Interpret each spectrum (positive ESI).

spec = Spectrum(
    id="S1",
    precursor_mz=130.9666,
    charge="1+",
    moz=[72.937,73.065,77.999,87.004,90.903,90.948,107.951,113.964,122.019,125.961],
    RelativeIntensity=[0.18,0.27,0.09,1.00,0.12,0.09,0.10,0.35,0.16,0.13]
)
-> Reads as iron adduct ion (FeC2H5NO2+). RT 95 s.

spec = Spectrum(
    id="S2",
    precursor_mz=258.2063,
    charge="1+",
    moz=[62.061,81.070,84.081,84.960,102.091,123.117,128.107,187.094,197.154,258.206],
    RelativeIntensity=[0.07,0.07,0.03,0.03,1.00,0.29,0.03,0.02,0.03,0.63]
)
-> Likely formula C14H27NO3 ([M+H]+, ion C14H28NO3+). RT 95 s.
Fragment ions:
- 62.061 C2H8NO+ (C12H20O2 lost)
- 81.070 C6H9+ (C8H19NO3 lost)
- 102.091 C5H12NO+ (C9H16O2 lost)
- 123.117 C9H15+ (C5H13NO3 lost)
- 258.206 precursor
Candidates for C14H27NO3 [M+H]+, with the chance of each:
- CCC(=O)OC1CC(C)(C)N(CCO)C(C)(C)C1 (in silico), p=0.06
- CCOC(=O)C1CC(C)(C)N(CCO)C(C)(C)C1, p=0.06
- none of these, p=0.88

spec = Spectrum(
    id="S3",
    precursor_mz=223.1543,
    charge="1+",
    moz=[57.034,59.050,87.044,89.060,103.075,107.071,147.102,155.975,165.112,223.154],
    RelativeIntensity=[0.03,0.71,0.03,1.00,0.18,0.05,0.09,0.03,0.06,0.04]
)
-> Likely Tetraglyme, COCCOCCOCCOCCOC or a close isomer (C10H22O5, [M+H]+). Class: Organooxygen compounds. RT 95 s.
Fragment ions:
- 59.050 C3H7O+ (C7H16O4 lost)
- 89.060 C4H9O2+ (C6H14O3 lost)
- 103.075 C5H11O2+ (C5H12O3 lost)
- 107.071 C4H11O3+ (C6H12O2 lost)
- 147.102 C7H15O3+ (C3H8O2 lost)
- 165.112 C7H17O4+ (C3H6O lost)
- 223.154 precursor
Candidates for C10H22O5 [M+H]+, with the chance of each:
- Tetraglyme, COCCOCCOCCOCCOC, p=0.39
- CC(O)COC(C)COCCOCCO (in silico), p=0.04
- none of these, p=0.57

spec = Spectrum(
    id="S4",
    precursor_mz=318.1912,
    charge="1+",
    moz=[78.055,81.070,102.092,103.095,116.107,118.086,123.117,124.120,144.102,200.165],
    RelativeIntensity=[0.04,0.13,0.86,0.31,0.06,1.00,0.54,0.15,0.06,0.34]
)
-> Ion formula probably C15H28NO6+. Another ion of the same compound would help confirm this. RT 95 s.
Fragment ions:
- 78.055 C2H8NO2+
- 81.070 C6H9+
- 102.092 C5H12NO+
- 116.107 C6H14NO+
- 118.086 C5H12NO2+
- 123.117 C9H15+ (C6H13NO6 lost)
- 144.102 C7H14NO2+ (C8H14O4 lost)
- 200.165 C11H22NO2+ (C4H6O4 lost)

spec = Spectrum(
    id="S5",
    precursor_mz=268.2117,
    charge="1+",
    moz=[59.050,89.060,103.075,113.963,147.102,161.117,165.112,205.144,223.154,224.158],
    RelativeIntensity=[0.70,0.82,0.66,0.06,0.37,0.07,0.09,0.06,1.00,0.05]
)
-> Likely formula C12H26O5 ([M+NH4]+, ion C12H30NO5+). A better scan would help confirm this. RT 97 s.
Fragment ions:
- 59.050 C3H7O+
- 89.060 C4H9O2+ (C8H21NO3 lost)
- 103.075 C5H11O2+ (C7H19NO3 lost)
- 147.102 C7H15O3+ (C5H15NO2 lost)
- 165.112 C7H17O4+ (C5H13NO lost)
- 205.144 C10H21O4+ (C2H9NO lost)
- 223.154 C10H23O5+ (C2H7N lost)

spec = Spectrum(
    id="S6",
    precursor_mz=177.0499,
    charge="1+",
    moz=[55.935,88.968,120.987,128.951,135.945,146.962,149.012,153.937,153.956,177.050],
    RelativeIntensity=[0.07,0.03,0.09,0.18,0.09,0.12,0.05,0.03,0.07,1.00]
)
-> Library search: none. No formula scored well. Neutral losses: C4H8 to 120.987. RT 98 s.

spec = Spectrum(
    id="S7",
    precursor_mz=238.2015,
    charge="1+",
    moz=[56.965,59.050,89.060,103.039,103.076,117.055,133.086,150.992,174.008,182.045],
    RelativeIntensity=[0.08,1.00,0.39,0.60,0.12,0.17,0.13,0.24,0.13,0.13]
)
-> Ion formula probably C11H28NO4+. A better scan would help confirm this. RT 99 s.
Fragment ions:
- 59.050 C3H7O+ (C8H21NO3 lost)
- 89.060 C4H9O2+ (C7H19NO2 lost)
- 103.039 C4H7O3+ (C7H21NO lost)
- 103.076 C5H11O2+ (C6H17NO2 lost)
- 117.055 C5H9O3+ (C6H19NO lost)

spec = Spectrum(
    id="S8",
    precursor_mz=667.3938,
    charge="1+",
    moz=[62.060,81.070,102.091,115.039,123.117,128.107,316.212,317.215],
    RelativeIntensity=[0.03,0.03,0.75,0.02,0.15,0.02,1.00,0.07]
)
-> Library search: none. No formula scored well. Low-mass fragments fit 123.117 C9H15+, 102.091 C5H12NO+. RT 99 s.

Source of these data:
Source given for the study: environmental samples
Mass spectrometer: Q Exactive
Preparation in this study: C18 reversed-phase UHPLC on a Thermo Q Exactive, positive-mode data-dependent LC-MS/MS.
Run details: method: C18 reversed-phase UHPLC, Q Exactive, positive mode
Dataset: EMP 500 Metabolomics
Keywords: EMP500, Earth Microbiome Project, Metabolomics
